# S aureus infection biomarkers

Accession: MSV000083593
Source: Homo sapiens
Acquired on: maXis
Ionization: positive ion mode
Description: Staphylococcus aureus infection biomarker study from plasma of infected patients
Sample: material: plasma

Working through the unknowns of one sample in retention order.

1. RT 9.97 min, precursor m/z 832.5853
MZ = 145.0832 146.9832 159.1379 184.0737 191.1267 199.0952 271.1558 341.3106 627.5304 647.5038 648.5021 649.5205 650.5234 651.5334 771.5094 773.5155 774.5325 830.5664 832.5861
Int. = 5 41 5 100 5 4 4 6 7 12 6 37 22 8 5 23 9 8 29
annotation = - - [C9H19O2+] - [C9H19O4+] - - - - - - - - - - [C43H75NaO8P+ loss of C3H9N] [C43H78NNaO7P+ loss of C3H6O] - [precursor]
Interpretation: Ion formula probably C46H84NNaO8P+. Estimated probability 0.61.

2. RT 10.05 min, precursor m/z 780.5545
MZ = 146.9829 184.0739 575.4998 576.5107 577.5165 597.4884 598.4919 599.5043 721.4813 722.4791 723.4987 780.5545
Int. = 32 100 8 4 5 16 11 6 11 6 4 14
annotation = - - - - - - - - [C39H71NaO8P+ loss of C3H9N] [C38H70NNaO8P+ loss of C4H10] [C39H73NaO8P+ loss of C3H7N] -
Interpretation: Ion formula probably C42H80NNaO8P+. Class: Glycerophospholipids. Estimated probability 0.62.

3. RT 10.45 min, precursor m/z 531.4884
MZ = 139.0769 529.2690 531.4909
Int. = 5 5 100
annotation = [C8H11O2+] - [precursor]
Interpretation: C32H64N2NaO2+; most likely C32H64N2O2 as [M+Na]+. No structure assigned. Class: Fatty Acyls. Another ion of the same compound would help confirm this. Estimated probability 0.89.

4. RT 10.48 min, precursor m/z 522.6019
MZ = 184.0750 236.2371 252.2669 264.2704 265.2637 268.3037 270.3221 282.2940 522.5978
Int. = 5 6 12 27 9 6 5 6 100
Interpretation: Composition C36H76N+; not identified further. A better scan would help confirm this.

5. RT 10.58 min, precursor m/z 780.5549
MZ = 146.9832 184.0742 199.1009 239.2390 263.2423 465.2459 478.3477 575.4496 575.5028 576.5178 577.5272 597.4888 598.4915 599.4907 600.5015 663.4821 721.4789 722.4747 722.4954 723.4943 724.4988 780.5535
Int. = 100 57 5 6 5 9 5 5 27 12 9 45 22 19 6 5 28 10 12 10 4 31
annotation = [C4H4O4P+] - - [C16H31O+] - - - - [C37H67O4+] - - - - - [C38H66NO4+] - [C41H70O8P+ loss of C3H9N] [C40H69NO8P+ loss of C4H10] - [C41H72O8P+ loss of C3H7N] - [precursor]
Interpretation: A weak lead: PC 36:5, C44H78NO8P, [M+H]+. Estimated probability 0.57.

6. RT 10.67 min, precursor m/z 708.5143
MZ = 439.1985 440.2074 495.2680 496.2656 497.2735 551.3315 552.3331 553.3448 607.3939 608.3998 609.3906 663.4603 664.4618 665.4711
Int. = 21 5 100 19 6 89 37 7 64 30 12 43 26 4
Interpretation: Formula candidates: C37H75NO9P+ (88% of fragment height). Precursor loses C2H7N to 663.4603.

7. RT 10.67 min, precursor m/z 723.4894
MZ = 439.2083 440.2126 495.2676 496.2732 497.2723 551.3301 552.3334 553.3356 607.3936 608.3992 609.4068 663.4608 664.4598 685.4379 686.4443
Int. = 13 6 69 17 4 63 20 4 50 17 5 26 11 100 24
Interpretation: Ion formula probably C39H73NaO8P+. Another ion of the same compound would help confirm this. Some main peaks are unassigned, so the spectrum may be mixed.

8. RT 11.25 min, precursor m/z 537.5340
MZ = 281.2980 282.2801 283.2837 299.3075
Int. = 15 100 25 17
annotation = [C18H37N2+] [C18H36NO+] - [C18H39N2O+]
Interpretation: [M+H]+ of C34H68N2O2; a weak lead is N-[2-(hexadecanoylamino)ethyl]hexadecanamide, CCCCCCCCCCCCCCCC(=O)NCCNC(=O)CCCCCCCCCCCCCCC or something close to it. Estimated probability 0.68.
Possible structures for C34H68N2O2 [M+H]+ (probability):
N-[2-(hexadecanoylamino)ethyl]hexadecanamide, CCCCCCCCCCCCCCCC(=O)NCCNC(=O)CCCCCCCCCCCCCCC (68%)
not listed (32%)
